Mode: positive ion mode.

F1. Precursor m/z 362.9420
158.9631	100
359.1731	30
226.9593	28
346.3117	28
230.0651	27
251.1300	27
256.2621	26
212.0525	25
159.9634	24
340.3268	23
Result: Reads as inorganic or metal-containing ion. This scan alone may not settle the call. RT 589 s.

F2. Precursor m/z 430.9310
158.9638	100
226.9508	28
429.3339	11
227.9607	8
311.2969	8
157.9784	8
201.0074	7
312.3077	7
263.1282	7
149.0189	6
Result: Reads as inorganic or metal-containing ion. This scan alone may not settle the call. RT 602 s.

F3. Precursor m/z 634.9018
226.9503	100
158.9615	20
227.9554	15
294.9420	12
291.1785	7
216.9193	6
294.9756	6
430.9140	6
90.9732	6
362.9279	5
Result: Reads as inorganic or metal-containing ion. This scan alone may not settle the call. RT 604 s.

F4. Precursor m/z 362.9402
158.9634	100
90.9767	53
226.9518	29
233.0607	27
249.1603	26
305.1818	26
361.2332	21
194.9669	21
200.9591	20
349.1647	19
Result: Reads as inorganic or metal-containing ion. This scan alone may not settle the call. RT 622 s.

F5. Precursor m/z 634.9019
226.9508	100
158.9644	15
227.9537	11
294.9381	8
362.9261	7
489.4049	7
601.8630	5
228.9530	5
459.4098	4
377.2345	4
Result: Reads as inorganic or metal-containing ion. RT 637 s.

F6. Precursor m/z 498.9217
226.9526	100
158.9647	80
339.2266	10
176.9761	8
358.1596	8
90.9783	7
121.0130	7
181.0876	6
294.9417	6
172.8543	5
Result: Reads as inorganic or metal-containing ion. RT 647 s.

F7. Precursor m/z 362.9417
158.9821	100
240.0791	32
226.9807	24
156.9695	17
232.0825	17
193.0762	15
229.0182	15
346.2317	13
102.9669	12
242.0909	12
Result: Reads as inorganic or metal-containing ion. This scan alone may not settle the call. RT 654 s.

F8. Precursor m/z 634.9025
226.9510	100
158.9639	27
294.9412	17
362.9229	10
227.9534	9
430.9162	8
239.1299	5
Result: Reads as inorganic or metal-containing ion. RT 670 s.

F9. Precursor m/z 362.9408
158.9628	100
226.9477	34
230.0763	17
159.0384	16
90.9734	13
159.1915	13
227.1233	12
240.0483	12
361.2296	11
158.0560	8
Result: Reads as inorganic or metal-containing ion. This scan alone may not settle the call. RT 689 s.

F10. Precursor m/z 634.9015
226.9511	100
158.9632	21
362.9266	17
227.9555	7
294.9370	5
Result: Reads as inorganic or metal-containing ion. RT 705 s.

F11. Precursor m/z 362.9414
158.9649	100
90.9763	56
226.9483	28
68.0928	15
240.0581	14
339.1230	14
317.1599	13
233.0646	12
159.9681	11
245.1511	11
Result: Reads as inorganic or metal-containing ion. This scan alone may not settle the call. RT 721 s.

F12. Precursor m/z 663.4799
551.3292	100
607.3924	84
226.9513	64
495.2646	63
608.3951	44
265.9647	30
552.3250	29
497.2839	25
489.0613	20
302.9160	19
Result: Tentative composition C37H68NaO8+. The call may need more than this one scan. Much of the strong signal is not assigned to this ion. RT 722 s.

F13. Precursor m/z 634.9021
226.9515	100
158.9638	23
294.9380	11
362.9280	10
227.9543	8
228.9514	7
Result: Reads as inorganic or metal-containing ion. RT 738 s.

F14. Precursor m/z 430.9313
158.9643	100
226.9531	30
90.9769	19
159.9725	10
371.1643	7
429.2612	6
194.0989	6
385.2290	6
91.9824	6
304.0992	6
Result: Reads as inorganic or metal-containing ion. This scan alone may not settle the call. RT 769 s.

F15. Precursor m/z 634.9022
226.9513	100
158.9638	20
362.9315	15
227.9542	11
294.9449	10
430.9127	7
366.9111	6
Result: Reads as inorganic or metal-containing ion. RT 771 s.

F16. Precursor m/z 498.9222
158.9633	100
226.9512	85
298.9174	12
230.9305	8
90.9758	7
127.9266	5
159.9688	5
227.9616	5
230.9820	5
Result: Reads as inorganic or metal-containing ion. RT 780 s.

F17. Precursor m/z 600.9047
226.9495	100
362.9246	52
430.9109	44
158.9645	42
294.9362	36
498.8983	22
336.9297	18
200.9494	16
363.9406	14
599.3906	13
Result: Reads as inorganic or metal-containing ion. This scan alone may not settle the call. RT 784 s.

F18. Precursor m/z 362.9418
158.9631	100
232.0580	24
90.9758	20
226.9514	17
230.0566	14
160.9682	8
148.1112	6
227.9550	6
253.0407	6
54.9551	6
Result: Reads as inorganic or metal-containing ion. This scan alone may not settle the call. RT 786 s.

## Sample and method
Organism or sample type: Acropora yongei
Mass spectrometer: maXis
Extract: 70% methanol
Method: C18 UPLC, positive ESI, maXis Q-TOF
Material: coral tissue extract
Dataset: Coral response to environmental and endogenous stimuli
